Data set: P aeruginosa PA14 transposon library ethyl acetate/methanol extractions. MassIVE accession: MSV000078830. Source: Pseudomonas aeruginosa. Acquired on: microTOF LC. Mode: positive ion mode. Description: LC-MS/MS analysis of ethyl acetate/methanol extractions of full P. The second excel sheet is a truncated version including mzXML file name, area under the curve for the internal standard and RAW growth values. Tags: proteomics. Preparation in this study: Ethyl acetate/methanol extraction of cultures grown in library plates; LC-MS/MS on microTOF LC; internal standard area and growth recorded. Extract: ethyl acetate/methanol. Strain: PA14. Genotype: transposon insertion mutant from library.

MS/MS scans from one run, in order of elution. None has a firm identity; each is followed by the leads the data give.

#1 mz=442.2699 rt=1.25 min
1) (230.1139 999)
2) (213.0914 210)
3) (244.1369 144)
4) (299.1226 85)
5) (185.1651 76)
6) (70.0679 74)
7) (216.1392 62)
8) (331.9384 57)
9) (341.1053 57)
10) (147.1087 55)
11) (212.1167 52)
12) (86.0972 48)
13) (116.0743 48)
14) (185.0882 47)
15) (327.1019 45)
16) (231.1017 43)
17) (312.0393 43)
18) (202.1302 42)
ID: Ion C20H36N5O6+, likely [M+H]+ of C20H35N5O6; structure open. A better scan would help confirm this. (p = 0.72)

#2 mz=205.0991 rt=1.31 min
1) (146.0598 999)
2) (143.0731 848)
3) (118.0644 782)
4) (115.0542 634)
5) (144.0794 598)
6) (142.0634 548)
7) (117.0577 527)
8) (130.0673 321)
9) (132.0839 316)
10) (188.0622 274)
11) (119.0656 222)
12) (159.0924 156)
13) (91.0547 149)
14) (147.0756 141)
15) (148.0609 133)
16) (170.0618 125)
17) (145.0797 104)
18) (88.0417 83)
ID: Precursor loses H2O + NH3 to 170.0618, CH2O2 to 159.0924, C2H5NO2 to 130.0673. Main product ions: 146.0598 C9H8NO+, 118.0644 C8H8N+. Ion C11H13N2O2+, likely [M+H]+ of C11H12N2O2; structure open. Class: Indoles and derivatives. (p = 0.84).
Candidates for C11H12N2O2 [M+H]+, with the chance of each: 0.15 Tryptophan, NC(Cc1c[nH]c2ccccc12)C(=O)O | 0.85 something else

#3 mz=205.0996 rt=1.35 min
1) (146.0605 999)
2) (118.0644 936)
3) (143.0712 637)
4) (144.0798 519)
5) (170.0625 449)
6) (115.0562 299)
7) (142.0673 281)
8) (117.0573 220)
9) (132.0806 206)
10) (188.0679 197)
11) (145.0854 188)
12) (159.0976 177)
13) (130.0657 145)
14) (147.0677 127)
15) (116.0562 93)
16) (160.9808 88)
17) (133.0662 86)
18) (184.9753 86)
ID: Precursor loses H2O + NH3 to 170.0625, C2H5NO2 to 130.0657. Fragments: 146.0605 C9H8NO+, 144.0798 C10H10N+, 132.0806 C9H10N+, 118.0644 C8H8N+. Likely Tryptophan, NC(Cc1c[nH]c2ccccc12)C(=O)O (C11H12N2O2, [M+H]+). Class: Indoles and derivatives. (p = 0.70).
Candidates for C11H12N2O2 [M+H]+, with the chance of each: 0.70 Tryptophan, NC(Cc1c[nH]c2ccccc12)C(=O)O | 0.30 something else

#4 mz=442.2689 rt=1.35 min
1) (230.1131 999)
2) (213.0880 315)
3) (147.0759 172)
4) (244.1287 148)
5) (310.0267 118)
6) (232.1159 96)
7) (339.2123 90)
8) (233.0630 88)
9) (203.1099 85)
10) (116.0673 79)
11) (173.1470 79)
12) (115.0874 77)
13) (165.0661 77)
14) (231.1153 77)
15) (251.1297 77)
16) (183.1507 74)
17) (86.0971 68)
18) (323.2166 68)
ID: Best ion formula, uncertain: C20H36N5O6+. A better scan would help confirm this. (p = 0.66)

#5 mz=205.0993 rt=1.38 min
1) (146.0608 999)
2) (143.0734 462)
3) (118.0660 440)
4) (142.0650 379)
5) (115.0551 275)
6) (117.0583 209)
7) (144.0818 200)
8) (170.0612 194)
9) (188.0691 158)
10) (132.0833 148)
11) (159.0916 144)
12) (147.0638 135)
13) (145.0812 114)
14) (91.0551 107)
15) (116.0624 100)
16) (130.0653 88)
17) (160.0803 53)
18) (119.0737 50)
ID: Precursor loses H2O + NH3 to 170.0612, CH2O2 to 159.0916. Assigned ions: 146.0608 C9H8NO+, 142.0650 C10H8N+, 118.0660 C8H8N+. Likely Tryptophan, NC(Cc1c[nH]c2ccccc12)C(=O)O (C11H12N2O2, [M+H]+). Class: Indoles and derivatives. (p = 0.71).
Candidates for C11H12N2O2 [M+H]+, with the chance of each: 0.71 Tryptophan, NC(Cc1c[nH]c2ccccc12)C(=O)O | 0.29 something else

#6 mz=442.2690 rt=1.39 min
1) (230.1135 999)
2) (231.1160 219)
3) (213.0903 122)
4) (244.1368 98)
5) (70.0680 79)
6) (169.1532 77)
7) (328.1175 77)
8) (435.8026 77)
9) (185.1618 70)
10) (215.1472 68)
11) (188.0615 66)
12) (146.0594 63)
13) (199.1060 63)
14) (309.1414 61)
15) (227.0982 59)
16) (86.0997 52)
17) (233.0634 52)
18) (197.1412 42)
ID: Best ion formula, uncertain: C20H36N5O6+. A better scan would help confirm this. (p = 0.51)

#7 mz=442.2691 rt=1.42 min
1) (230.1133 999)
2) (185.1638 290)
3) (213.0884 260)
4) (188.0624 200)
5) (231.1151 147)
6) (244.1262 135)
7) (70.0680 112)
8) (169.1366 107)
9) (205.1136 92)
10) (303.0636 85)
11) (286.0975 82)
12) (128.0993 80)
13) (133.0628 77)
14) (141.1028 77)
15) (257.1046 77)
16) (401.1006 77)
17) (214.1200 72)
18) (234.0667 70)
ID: Best ion formula, uncertain: C20H36N5O6+. A better scan would help confirm this. (p = 0.53)

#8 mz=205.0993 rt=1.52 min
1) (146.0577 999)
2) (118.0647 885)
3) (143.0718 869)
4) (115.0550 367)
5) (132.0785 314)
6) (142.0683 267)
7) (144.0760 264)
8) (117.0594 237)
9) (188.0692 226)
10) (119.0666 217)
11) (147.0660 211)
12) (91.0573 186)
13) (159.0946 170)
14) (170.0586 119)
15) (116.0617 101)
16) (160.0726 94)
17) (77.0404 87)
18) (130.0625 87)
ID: Precursor loses CH2O2 to 159.0946. Peaks explained: 188.0692 C11H10NO2+, 118.0647 C8H8N+, 115.0550 C9H7+. Ion C11H13N2O2+, likely [M+H]+ of C11H12N2O2; structure open. Class: Indoles and derivatives. (p = 0.83).
Candidates for C11H12N2O2 [M+H]+, with the chance of each: 0.15 Tryptophan, NC(Cc1c[nH]c2ccccc12)C(=O)O | 0.85 something else

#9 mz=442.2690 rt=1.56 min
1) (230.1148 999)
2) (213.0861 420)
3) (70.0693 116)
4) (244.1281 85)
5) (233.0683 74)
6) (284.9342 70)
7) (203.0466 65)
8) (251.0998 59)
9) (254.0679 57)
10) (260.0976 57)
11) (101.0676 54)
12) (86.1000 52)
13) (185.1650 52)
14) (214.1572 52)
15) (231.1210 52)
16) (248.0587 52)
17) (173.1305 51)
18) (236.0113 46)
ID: Best ion formula, uncertain: C20H36N5O6+. A better scan would help confirm this. (p = 0.68)

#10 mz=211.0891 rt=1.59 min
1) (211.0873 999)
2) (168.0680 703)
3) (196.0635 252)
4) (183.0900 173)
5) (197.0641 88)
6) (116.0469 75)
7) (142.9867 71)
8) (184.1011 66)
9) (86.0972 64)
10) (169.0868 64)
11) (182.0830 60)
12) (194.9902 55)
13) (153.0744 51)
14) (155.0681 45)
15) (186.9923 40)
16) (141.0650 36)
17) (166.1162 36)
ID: Best ion formula, uncertain: C13H11N2O+. A better scan would help confirm this. (p = 0.57).
Candidates, with the chance of each: 0.33 Pyocyanin, C[n+]1c2ccccc2nc2c([O-])cccc21 as [M+H]+ | 0.04 C[n+]1c2ccccc2nc2cc(O)ccc21 as [M]+ | 0.63 something else

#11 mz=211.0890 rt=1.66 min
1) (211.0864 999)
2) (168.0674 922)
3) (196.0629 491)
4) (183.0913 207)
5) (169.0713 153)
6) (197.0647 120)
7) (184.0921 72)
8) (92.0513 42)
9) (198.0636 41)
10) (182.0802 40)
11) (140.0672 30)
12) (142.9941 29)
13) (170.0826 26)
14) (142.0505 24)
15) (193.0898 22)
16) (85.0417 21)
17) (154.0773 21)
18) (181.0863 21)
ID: Fragment formulas: 183.0913 C12H11N2+, 92.0513 C6H6N+. Likely Pyocyanin, C[n+]1c2ccccc2nc2c([O-])cccc21 (C13H10N2O, [M+H]+). Class: Diazanaphthalenes. (p = 0.89).
Candidates for C13H10N2O [M+H]+, with the chance of each: 0.89 Pyocyanin, C[n+]1c2ccccc2nc2c([O-])cccc21 | 0.11 something else

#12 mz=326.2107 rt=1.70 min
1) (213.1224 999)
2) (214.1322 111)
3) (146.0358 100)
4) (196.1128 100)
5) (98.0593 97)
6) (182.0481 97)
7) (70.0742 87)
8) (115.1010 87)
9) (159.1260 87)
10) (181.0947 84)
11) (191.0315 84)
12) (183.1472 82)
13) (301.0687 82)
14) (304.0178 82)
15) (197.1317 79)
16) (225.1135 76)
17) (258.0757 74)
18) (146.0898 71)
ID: Ion C16H28N3O4+, likely [M+H]+ of C16H27N3O4; structure open. A better scan would help confirm this. (p = 0.76).
Candidates for C16H27N3O4 [M+H]+, with the chance of each: 0.25 Ile-Pro-Pro, CCC(C)C(N)C(=O)N1CCCC1C(=O)N1CCCC1C(=O)O | 0.22 Leu-Pro-Pro, CC(C)CC(N)C(=O)N1CCCC1C(=O)N1CCCC1C(=O)O | 0.03 Pro-Ile-Pro, CCC(C)C(NC(=O)C1CCCN1)C(=O)N1CCCC1C(=O)O | 0.50 something else

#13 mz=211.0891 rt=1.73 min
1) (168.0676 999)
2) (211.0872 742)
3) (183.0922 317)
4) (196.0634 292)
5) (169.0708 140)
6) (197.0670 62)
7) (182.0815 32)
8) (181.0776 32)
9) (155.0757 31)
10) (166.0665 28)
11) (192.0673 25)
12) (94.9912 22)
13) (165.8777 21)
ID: Precursor loses CO to 183.0922. Likely Pyocyanin, C[n+]1c2ccccc2nc2c([O-])cccc21 (C13H10N2O, [M+H]+). Class: Diazanaphthalenes. (p = 0.88).
Candidates for C13H10N2O [M+H]+, with the chance of each: 0.88 Pyocyanin, C[n+]1c2ccccc2nc2c([O-])cccc21 | 0.12 something else

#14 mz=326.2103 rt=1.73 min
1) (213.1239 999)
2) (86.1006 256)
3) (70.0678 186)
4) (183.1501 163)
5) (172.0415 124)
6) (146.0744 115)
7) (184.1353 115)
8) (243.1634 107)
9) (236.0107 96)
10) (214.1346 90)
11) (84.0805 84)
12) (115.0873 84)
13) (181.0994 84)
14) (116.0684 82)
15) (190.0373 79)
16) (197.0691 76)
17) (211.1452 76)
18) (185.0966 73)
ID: Fragments: 213.1239 C10H17N2O3+, 184.1353 C10H18NO2+, 183.1501 C10H19N2O+. Best ion formula, uncertain: C16H28N3O4+. (p = 0.58).
Candidates for C16H27N3O4 [M+H]+, with the chance of each: 0.32 Ile-Pro-Pro, CCC(C)C(N)C(=O)N1CCCC1C(=O)N1CCCC1C(=O)O | 0.20 Leu-Pro-Pro, CC(C)CC(N)C(=O)N1CCCC1C(=O)N1CCCC1C(=O)O | 0.48 something else

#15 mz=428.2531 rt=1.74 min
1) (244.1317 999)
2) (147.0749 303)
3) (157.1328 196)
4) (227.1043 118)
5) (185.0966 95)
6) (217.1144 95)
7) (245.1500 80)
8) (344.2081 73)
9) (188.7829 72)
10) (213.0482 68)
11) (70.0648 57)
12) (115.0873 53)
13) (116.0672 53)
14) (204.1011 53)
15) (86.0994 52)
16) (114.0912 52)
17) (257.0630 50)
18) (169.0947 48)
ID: Ion C19H34N5O6+, likely [M+H]+ of C19H33N5O6; structure open. Class: Polypeptides. A better scan would help confirm this. (p = 0.90).
Candidates for C19H33N5O6 [M+H]+, with the chance of each: 0.11 CCC(C)C(NC(=O)C(C)N)C(=O)N1CCCC1C(=O)NC(CCC(N)=O)C(=O)O (in silico) | 0.07 CC(C)CC(NC(=O)C(C)N)C(=O)N1CCCC1C(=O)NC(CCC(N)=O)C(=O)O (in silico) | 0.82 something else

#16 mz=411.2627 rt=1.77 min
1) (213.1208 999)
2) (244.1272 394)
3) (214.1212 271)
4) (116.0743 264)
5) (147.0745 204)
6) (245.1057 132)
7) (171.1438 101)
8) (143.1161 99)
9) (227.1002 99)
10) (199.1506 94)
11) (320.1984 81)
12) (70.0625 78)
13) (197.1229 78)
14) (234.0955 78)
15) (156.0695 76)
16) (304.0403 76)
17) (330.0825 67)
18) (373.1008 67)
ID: Fragments: 244.1272 C10H18N3O4+, 147.0745 C5H11N2O3+, 143.1161 C7H15N2O+. Tentatively CC(C)C(N)C(=O)NC(C(=O)N1CCCC1C(=O)N1CCCC1C(=O)O)C(C)C or a related isomer (C20H34N4O5, [M+H]+). Class: Polypeptides. (p = 0.65).
Candidates for C20H34N4O5 [M+H]+, with the chance of each: 0.65 CC(C)C(N)C(=O)NC(C(=O)N1CCCC1C(=O)N1CCCC1C(=O)O)C(C)C | 0.35 something else

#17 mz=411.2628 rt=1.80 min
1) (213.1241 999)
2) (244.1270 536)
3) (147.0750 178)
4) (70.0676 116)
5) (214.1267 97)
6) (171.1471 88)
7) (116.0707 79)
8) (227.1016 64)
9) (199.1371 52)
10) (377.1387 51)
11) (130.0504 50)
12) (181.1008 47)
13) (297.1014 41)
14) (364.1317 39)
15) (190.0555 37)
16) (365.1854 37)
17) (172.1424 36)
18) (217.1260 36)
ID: Assigned ions: 244.1270 C10H18N3O4+, 213.1241 C10H17N2O3+, 147.0750 C5H11N2O3+. [M+H]+ of C20H34N4O5; probably CC(C)C(N)C(=O)NC(C(=O)N1CCCC1C(=O)N1CCCC1C(=O)O)C(C)C or a near isomer. Class: Polypeptides. (p = 0.70).
Candidates for C20H34N4O5 [M+H]+, with the chance of each: 0.70 CC(C)C(N)C(=O)NC(C(=O)N1CCCC1C(=O)N1CCCC1C(=O)O)C(C)C | 0.30 something else

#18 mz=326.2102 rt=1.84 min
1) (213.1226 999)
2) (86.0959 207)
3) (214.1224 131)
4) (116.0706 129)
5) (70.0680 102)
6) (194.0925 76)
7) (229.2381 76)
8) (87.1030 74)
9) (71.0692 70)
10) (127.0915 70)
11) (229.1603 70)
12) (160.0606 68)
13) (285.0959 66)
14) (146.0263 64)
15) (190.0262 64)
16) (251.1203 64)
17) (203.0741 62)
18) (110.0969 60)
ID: Main product ions: 214.1224 C14H16NO+, 213.1226 C10H17N2O3+, 116.0706 C5H10NO2+, 86.0959 C5H12N+. Best ion formula, uncertain: C16H28N3O4+. (p = 0.58).
Candidates for C16H27N3O4 [M+H]+, with the chance of each: 0.38 Ile-Pro-Pro, CCC(C)C(N)C(=O)N1CCCC1C(=O)N1CCCC1C(=O)O | 0.13 Leu-Pro-Pro, CC(C)CC(N)C(=O)N1CCCC1C(=O)N1CCCC1C(=O)O | 0.49 something else

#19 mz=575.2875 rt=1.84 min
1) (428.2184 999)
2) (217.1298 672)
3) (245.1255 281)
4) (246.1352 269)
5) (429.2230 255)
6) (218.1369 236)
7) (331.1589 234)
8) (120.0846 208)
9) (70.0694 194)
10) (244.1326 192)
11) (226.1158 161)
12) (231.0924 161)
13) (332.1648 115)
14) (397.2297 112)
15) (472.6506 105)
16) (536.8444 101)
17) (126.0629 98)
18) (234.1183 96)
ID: Tentatively NC(=O)CCC(NC(=O)C1CCCN1C(=O)C1CCCN1C(=O)C(N)Cc1ccccc1)C(=O)NC(CO)C(=O)O or a related isomer (C27H38N6O8, [M+H]+). Class: Polypeptides. A better scan would help confirm this. (p = 0.66).
Candidates for C27H38N6O8 [M+H]+, with the chance of each: 0.66 NC(=O)CCC(NC(=O)C1CCCN1C(=O)C1CCCN1C(=O)C(N)Cc1ccccc1)C(=O)NC(CO)C(=O)O | 0.34 something else

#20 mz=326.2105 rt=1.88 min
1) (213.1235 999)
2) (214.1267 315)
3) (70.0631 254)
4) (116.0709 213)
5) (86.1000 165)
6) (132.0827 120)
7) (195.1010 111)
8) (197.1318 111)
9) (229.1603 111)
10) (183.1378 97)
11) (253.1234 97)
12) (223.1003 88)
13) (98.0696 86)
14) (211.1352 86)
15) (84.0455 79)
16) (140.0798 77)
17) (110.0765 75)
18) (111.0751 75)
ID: Ion C16H28N3O4+, likely [M+H]+ of C16H27N3O4; structure open. A better scan would help confirm this. (p = 0.78).
Candidates for C16H27N3O4 [M+H]+, with the chance of each: 0.29 Ile-Pro-Pro, CCC(C)C(N)C(=O)N1CCCC1C(=O)N1CCCC1C(=O)O | 0.28 Leu-Pro-Pro, CC(C)CC(N)C(=O)N1CCCC1C(=O)N1CCCC1C(=O)O | 0.43 something else

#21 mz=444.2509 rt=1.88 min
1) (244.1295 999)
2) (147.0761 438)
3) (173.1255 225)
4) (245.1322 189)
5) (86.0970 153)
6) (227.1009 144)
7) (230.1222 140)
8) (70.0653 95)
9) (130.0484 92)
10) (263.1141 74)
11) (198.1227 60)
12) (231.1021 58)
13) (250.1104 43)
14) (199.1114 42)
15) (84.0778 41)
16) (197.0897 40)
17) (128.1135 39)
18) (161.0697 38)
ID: Best ion formula, uncertain: C19H34N5O7+. A better scan would help confirm this. (p = 0.64)

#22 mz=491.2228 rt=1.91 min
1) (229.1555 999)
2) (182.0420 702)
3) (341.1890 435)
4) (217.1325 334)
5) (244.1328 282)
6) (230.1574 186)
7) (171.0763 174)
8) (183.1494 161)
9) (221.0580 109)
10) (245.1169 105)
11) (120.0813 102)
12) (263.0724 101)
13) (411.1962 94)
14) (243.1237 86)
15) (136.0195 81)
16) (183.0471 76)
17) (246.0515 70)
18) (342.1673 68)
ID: Ion C20H35N4O8S+, likely [M+H]+ of C20H34N4O8S; structure open. Class: Polypeptides. A better scan would help confirm this. (p = 0.92)

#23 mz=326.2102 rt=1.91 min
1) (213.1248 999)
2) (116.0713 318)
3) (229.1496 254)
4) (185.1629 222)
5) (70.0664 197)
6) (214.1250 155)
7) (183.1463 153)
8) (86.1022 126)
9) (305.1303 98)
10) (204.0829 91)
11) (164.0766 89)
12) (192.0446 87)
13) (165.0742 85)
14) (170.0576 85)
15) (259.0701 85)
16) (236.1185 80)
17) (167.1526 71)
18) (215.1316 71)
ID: Ion C16H28N3O4+, likely [M+H]+ of C16H27N3O4; structure open. A better scan would help confirm this. (p = 0.82).
Candidates for C16H27N3O4 [M+H]+, with the chance of each: 0.26 Ile-Pro-Pro, CCC(C)C(N)C(=O)N1CCCC1C(=O)N1CCCC1C(=O)O | 0.23 Leu-Pro-Pro, CC(C)CC(N)C(=O)N1CCCC1C(=O)N1CCCC1C(=O)O | 0.04 Pro-Ile-Pro, CCC(C)C(NC(=O)C1CCCN1)C(=O)N1CCCC1C(=O)O | 0.47 something else

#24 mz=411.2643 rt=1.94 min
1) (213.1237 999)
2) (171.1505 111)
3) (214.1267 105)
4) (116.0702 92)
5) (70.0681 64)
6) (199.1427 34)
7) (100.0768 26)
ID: Assigned ions: 213.1237 C10H17N2O3+, 171.1505 C9H19N2O+, 116.0702 C5H10NO2+. [M+H]+ of C20H34N4O5; probably CC(C)C(N)C(=O)NC(C(=O)N1CCCC1C(=O)N1CCCC1C(=O)O)C(C)C or a near isomer. Class: Polypeptides. (p = 0.78).
Candidates for C20H34N4O5 [M+H]+, with the chance of each: 0.78 CC(C)C(N)C(=O)NC(C(=O)N1CCCC1C(=O)N1CCCC1C(=O)O)C(C)C | 0.22 something else

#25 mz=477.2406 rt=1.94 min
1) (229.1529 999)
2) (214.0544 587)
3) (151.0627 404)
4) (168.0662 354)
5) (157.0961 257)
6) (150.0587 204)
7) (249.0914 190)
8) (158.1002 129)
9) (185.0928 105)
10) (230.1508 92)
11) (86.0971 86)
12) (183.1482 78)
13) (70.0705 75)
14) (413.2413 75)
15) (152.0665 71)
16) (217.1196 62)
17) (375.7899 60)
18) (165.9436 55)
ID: Assigned ions: 229.1529 C11H21N2O3+, 214.0544 C9H12NO3S+, 185.0928 C8H13N2O3+, 168.0662 C8H10NO3+, 157.0961 C7H13N2O2+, 150.0587 C5H12NO2S+. Ion C20H37N4O7S+, likely [M+H]+ of C20H36N4O7S; structure open. (p = 0.83)
